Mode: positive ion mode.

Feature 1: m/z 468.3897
81.0701	47 C6H9+
83.0859	44 C6H11+
85.1012	242 C6H13+
89.0598	1000
93.0699	65 C7H9+
95.0857	80 C7H11+
97.1012	53 C7H13+
105.0337	44 C7H5O+
105.0699	58 C8H9+
107.0857	98 C8H11+
109.1011	68 C8H13+
111.0806	44 C7H11O+
111.1169	61 C8H15+
121.1009	49 C9H13+
133.0860	729
149.0234	76
177.1121	195
210.1858	92 C13H24NO+
228.1960	64 C13H26NO2+
257.2466	43
283.1754	243 C12H27O7+ (C12H27N lost)
451.3632	313 C24H51O7+ (NH3 lost)
Which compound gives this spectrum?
Likely formula C24H50O7 ([M+NH4]+, ion C24H54NO7+). Class: Organooxygen compounds. Confidence 0.78. RT 645 s.
Ranked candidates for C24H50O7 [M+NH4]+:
  Hexaethylene glycol monododecyl ether, CCCCCCCCCCCCOCCOCCOCCOCCOCCOCCO, p=0.38
  CCCCCCCCCCC(C)OCCOCCOCCOCCOCCOCCO (in silico), p=0.05
  not listed, p=0.57

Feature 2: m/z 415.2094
81.0699	53 C6H9+
91.0541	42 C7H7+
93.0698	47 C7H9+
95.0852	62 C7H11+
105.0697	42 C8H9+
107.0850	62 C8H11+
109.1009	54 C8H13+
119.0857	1000 C9H11+
133.1006	49 C10H13+
135.0800	75 C9H11O+
147.1165	43 C11H15+
149.0959	41 C10H13O+
155.0674	59 C6H12NaO3+
201.1481	82 C11H21O3+
202.1512	61
303.0850	124 C14H16NaO6+ (C8H16 lost)
415.2072	908 C22H32NaO6+ precursor
What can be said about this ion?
Likely formula C22H32O6 ([M+Na]+, ion C22H32NaO6+). Confidence 0.75. RT 642 s.

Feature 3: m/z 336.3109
85.1013	253 C6H13+
87.0442	94 C4H7O2+
89.0598	539
131.0492	272
133.0859	190
151.0966	871 C6H15O4+ (C12H27N lost)
157.0888	399
158.0962	45
159.0442	240
172.1121	1000
175.0756	81
220.1417	48
280.1333	142
319.2842	201 C18H39O4+ (NH3 lost)
What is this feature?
Composition C18H42NO4+; not identified further. Class: Organooxygen compounds. Confidence 1.00. RT 645 s.

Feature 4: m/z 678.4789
85.1015	97 C6H13+
87.0442	202 C4H7O2+
89.0599	1000 C4H9O2+
95.0490	48 C6H7O+
121.0648	199 C8H9O+
131.0706	68 C6H11O3+
133.0861	669 C6H13O3+
135.0805	49 C9H11O+
147.0804	121 C10H11O+
149.0965	112 C10H13O+
163.1122	54 C11H15O+
165.0913	137 C10H13O2+
175.0971	63 C8H15O4+
175.1112	47 C12H15O+
177.1124	185 C8H17O4+
247.2056	212 C17H27O+
291.2324	265 C19H31O2+
661.4533	94 C35H65O11+ (NH3 lost)
678.4711	77
Which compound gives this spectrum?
[M+NH4]+ of C35H64O11; a weak lead is CCCCCCCCCc1ccc(OCCOCCOCCOCCOCCOCCOCCOCCOCCOCCO)cc1 or something close to it. Confidence 0.52. RT 644 s.
Ranked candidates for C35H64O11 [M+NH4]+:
  CCCCCCCCCc1ccc(OCCOCCOCCOCCOCCOCCOCCOCCOCCOCCO)cc1, p=0.18
  CCCCCCC(C)(C)c1ccc(OCCOCCOCCOCCOCCOCCOCCOCCOCCOCCO)cc1, p=0.14
  CC(C)CC(C)CC(C)c1ccc(OCCOCCOCCOCCOCCOCCOCCOCCOCCOCCO)cc1, p=0.06
  not listed, p=0.62

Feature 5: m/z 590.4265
85.1013	147 C6H13+
87.0442	125 C4H7O2+
89.0598	1000
91.0544	71 C7H7+
107.0855	59 C8H11+
119.0857	65 C9H11+
121.0648	285 C8H9O+
124.9999	55
133.0860	670
135.0805	107 C9H11O+
147.0805	131 C10H11O+
149.0961	154 C10H13O+
159.1172	63 C12H15+
163.1121	75 C11H15O+
165.0916	193 C10H13O2+
177.1126	94
209.1181	60 C12H17O3+
247.2059	149 C17H27O+
291.2323	312 C19H31O2+
335.2597	58
447.2596	57 C22H39O9+ (C9H21N lost)
573.3999	132 C31H57O9+ (NH3 lost)
Which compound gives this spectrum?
[M+NH4]+ of C31H56O9; a weak lead is CCCCCCCCCc1ccc(OCCOCCOCCOCCOCCOCCOCCOCCO)cc1 or something close to it. Class: Phenol ethers. Confidence 0.52. RT 646 s.
Ranked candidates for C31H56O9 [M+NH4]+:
  CCCCCCCCCc1ccc(OCCOCCOCCOCCOCCOCCOCCOCCO)cc1, p=0.30
  CCCCCCC(C)(C)c1ccc(OCCOCCOCCOCCOCCOCCOCCOCCO)cc1, p=0.20
  not listed, p=0.50

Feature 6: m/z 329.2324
81.0702	559 C6H9+
93.0700	280 C7H9+
95.0858	520 C7H11+
98.9844	496
105.0701	283 C8H9+
107.0858	324 C8H11+
109.1016	236 C8H13+
119.0856	439 C9H11+
121.1013	280 C9H13+
123.0806	255 C8H11O+
123.1169	252 C9H15+
145.1017	208 C11H13+ (C7H20O5 lost)
147.1169	194 C11H15+ (C7H18O5 lost)
153.0912	293 C9H13O2+ (C9H20O3 lost)
159.1171	188 C12H15+ (C6H18O5 lost)
165.0913	1000 C10H13O2+ (C8H20O3 lost)
201.1677	200
203.0714	280
217.0860	507
269.1903	211
297.1846	232
311.2008	478
Identity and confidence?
Likely formula C18H32O5 ([M+H]+, ion C18H33O5+). Confidence 0.85. RT 641 s.

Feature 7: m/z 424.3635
81.0701	86 C6H9+
85.1014	315 C6H13+
89.0599	1000
95.0857	129 C7H11+
97.0648	48 C6H9O+
97.1013	62 C7H13+
107.0855	49 C8H11+
109.1014	77 C8H13+
111.1167	48 C8H15+
115.0752	70 C6H11O2+
123.1167	45 C9H15+
133.0860	745
151.0967	56 C6H15O4+
153.0913	103 C9H13O2+
161.0967	59 C11H13O+
171.1015	54 C9H15O3+
177.1127	111
195.1229	62 C8H19O5+
239.1491	689 C10H23O6+ (C12H27N lost)
279.2327	68
383.2061	54
407.3375	436 C22H47O6+ (NH3 lost)
Best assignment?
[M+NH4]+ of C22H46O6; probably Laureth-5, CCCCCCCCCCCCOCCOCCOCCOCCOCCO or a near isomer. Class: Organooxygen compounds. Confidence 0.78. RT 644 s.
Ranked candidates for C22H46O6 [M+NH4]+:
  Laureth-5, CCCCCCCCCCCCOCCOCCOCCOCCOCCO, p=0.78
  not listed, p=0.22

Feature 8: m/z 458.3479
85.1014	201 C6H13+
89.0599	754
93.0700	78 C7H9+
121.0649	689 C8H9O+
133.0860	602
147.0806	99 C10H11O+
165.0912	471 C10H13O2+
177.1124	88
209.1174	201 C12H17O3+
227.1279	61 C12H19O4+
247.2058	168 C17H27O+
271.1545	45 C14H23O5+ (C11H25NO lost)
291.2321	203
315.1806	1000 C16H27O6+ (C9H21N lost)
441.3215	274 C25H45O6+ (NH3 lost)
Which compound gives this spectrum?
[M+NH4]+ of C25H44O6; a weak lead is CCCCCCCCCc1ccc(OCCOCCOCCOCCOCCO)cc1 or something close to it. Class: Benzene and substituted derivatives. Confidence 0.51. RT 647 s.
Ranked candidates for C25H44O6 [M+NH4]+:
  CCCCCCC(C)(C)c1ccc(OCCOCCOCCOCCOCCO)cc1, p=0.28
  CCCCCCCCCc1ccc(OCCOCCOCCOCCOCCO)cc1, p=0.14
  not listed, p=0.58

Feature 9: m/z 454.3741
83.0858	75 C6H11+
85.1014	575 C6H13+
87.0443	87 C4H7O2+
89.0599	1000 C4H9O2+
99.1170	60 C7H15+
117.0912	84 C6H13O2+
131.1069	78 C7H15O2+
133.0861	250 C6H13O3+
141.1639	87 C10H21+
177.1124	59 C8H17O4+
185.1901	70 C12H25O+
229.2166	175 C14H29O2+
273.2427	152
437.3479	151 C23H49O7+ (NH3 lost)
Annotation?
[M+NH4]+ of C23H48O7; a weak lead is CCCCCCCCCCCOCCOCCOCCOCCOCCOCCO or something close to it. Class: Organooxygen compounds. Confidence 0.51. RT 637 s.

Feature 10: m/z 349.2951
81.0702	40 C6H9+
83.0857	110 C6H11+
85.0651	41 C5H9O+
85.1014	1000 C6H13+
87.0442	112 C4H7O2+
89.0599	938
95.0857	51 C7H11+
97.1014	44 C7H13+
99.1171	89 C7H15+
103.0755	112 C5H11O2+
107.0704	45 C4H11O3+
117.0914	81 C6H13O2+
133.0861	288
141.1641	77 C10H21+
185.1902	72 C12H25O+ (C7H16O4 lost)
229.2163	53 C14H29O2+ (C5H12O3 lost)
Which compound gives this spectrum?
Likely formula C19H40O5 ([M+H]+, ion C19H41O5+). Class: Organooxygen compounds. Confidence 0.99. RT 640 s.
Ranked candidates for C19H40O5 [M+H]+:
  CCCCCCCCCCOCCOCCOCCOCC(C)O (in silico), p=0.08
  CCCCCCCCCCOCC(C)OCCOCCOCCO (in silico), p=0.03
  CCCCCCCCCCOCCOCCOCCOCCCO (in silico), p=0.03
  not listed, p=0.86

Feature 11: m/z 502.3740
85.1013	215 C6H13+
87.0442	78 C4H7O2+
89.0598	1000
93.0700	72 C7H9+
121.0649	569 C8H9O+
133.0860	674
147.0805	116 C10H11O+
149.0963	64 C10H13O+
165.0912	444 C10H13O2+
167.1069	41 C10H15O2+
177.1125	155
209.1174	161 C12H17O3+
247.2058	271 C17H27O+
271.1544	55 C14H23O5+
291.2321	359
335.2580	50
359.2067	479 C18H31O7+ (C9H21N lost)
485.3478	293 C27H49O7+ (NH3 lost)
What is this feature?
[M+NH4]+ of C27H48O7; a weak lead is CCCCCCCCCc1ccc(OCCOCCOCCOCCOCCOCCO)cc1 or something close to it. Class: Benzene and substituted derivatives. Confidence 0.51. RT 646 s.
Ranked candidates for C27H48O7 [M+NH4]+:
  CCCCCCC(C)(C)c1ccc(OCCOCCOCCOCCOCCOCCO)cc1, p=0.21
  CCCCCCCCCc1ccc(OCCOCCOCCOCCOCCOCCO)cc1, p=0.14
  not listed, p=0.65

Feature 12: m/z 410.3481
83.0858	61 C6H11+
85.1014	434 C6H13+
87.0442	72 C4H7O2+
89.0599	1000
99.1169	47 C7H15+
131.1068	142 C7H15O2+
133.0860	111
141.1638	43 C10H21+
147.1016	47 C7H15O3+
229.2165	176
239.1494	59 C10H23O6+ (C11H25N lost)
273.2426	68
287.2585	73
393.3216	191 C21H45O6+ (NH3 lost)
What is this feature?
[M+NH4]+ of C21H44O6; a weak lead is 2-[2-[2-[2-(2-undecoxyethoxy)ethoxy]ethoxy]ethoxy]ethanol, CCCCCCCCCCCOCCOCCOCCOCCOCCO or something close to it. Class: Organooxygen compounds. Confidence 0.51. RT 639 s.

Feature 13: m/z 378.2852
81.0700	52 C6H9+
95.0857	58 C7H11+
109.1013	44 C8H13+
111.0078	48 C5H3O3+
111.0443	80 C6H7O2+
115.0754	60 C6H11O2+
129.0184	1000 C5H5O4+
143.0708	85 C7H11O3+
157.0132	49
161.0812	81 C7H13O4+
185.0810	618 C9H13O4+ (C10H27NO2 lost)
259.1540	130
297.2071	92 C17H29O4+ (C2H11NO2 lost)
315.2182	43
329.2335	40 C18H33O5+ (CH7NO lost)
Best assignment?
Likely formula C19H36O6 ([M+NH4]+, ion C19H40NO6+). Confidence 0.74. RT 640 s.

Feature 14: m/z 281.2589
81.0701	92 C6H9+
83.0857	83 C6H11+ (C11H22N2O lost)
93.0698	106 C7H9+ (C10H24N2O lost)
95.0856	192 C7H11+ (C10H22N2O lost)
107.0856	113 C8H11+ (C9H22N2O lost)
109.0650	77 C7H9O+ (C10H24N2 lost)
109.1014	168 C8H13+ (C9H20N2O lost)
121.1013	49 C9H13+ (C8H20N2O lost)
123.1169	104 C9H15+ (C8H18N2O lost)
133.1009	68 C10H13+ (C7H20N2O lost)
135.0805	79 C9H11O+ (C8H22N2 lost)
137.0964	67 C9H13O+ (C8H20N2 lost)
153.0911	1000
155.1181	50 C8H15N2O+ (C9H18 lost)
182.1902	155 C12H24N+ (C5H9NO lost)
203.1798	49 C15H23+ (C2H10N2O lost)
221.1902	52 C15H25O+ (C2H8N2 lost)
221.2263	64 C16H29+ (CH4N2O lost)
238.2531	659 C16H32N+ (HNCO lost)
249.1851	67
263.1784	51
281.2592	952 C17H33N2O+ precursor
Identity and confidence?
Likely formula C17H32N2O ([M+H]+, ion C17H33N2O+). This scan alone may not settle the call. Confidence 0.80. RT 645 s.

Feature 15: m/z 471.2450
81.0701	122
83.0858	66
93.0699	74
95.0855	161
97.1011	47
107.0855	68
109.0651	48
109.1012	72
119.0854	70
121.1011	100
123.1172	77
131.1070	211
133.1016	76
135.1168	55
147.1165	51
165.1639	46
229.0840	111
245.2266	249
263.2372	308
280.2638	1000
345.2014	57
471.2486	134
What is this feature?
Low-mass fragments fit 135.1168 C10H15+, 133.1016 C10H13+, 131.1070 C7H15O2+, 123.1172 C9H15+, 121.1011 C9H13+, 119.0854 C9H11+, 109.1012 C8H13+, 107.0855 C8H11+, 95.0855 C7H11+, 93.0699 C7H9+, 83.0858 C6H11+, 81.0701 C6H9+. Tentative formulas, best first: C21H35N4O8+ 0.34. RT 643 s.

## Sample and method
Source given for the study: environmental samples
Acquired on: Q Exactive
Study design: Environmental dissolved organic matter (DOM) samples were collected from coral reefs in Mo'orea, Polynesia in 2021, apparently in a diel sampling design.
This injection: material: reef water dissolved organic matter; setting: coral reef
Project: Moorea2021 Diel PearlJam Recharge
